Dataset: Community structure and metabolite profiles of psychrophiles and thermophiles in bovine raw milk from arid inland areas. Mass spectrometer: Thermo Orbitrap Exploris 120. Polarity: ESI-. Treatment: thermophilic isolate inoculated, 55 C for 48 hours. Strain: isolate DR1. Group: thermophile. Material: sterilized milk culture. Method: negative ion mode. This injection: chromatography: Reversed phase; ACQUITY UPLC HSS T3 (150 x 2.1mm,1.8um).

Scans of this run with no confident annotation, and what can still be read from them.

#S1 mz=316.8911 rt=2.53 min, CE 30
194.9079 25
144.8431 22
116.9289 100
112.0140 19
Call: Reads as inorganic or metal-containing ion. (p = 0.65)

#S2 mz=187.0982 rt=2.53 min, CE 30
187.0979 83 precursor
150.1588 71
143.0720 100 C7H11O3- (C2H4O lost)
143.0004 63
125.0974 79 C8H13O- (CH2O3 lost)
125.0607 66 C7H9O2- (C2H6O2 lost)
Call: C9H15O4-; most likely C9H16O4 as [M-H]-. No structure assigned. (p = 0.75) The spectrum may be mixed.
Chance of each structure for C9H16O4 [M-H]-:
Azelaic acid, O=C(O)CCCCCCCC(=O)O, p=7%
CC(=O)C(O)CCCCCC(=O)O (in silico), p=3%
not listed, p=90%

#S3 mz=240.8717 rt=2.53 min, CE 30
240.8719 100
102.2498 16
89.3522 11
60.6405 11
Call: Reads as inorganic or metal-containing ion. A better scan would help confirm this. (p = 0.78)
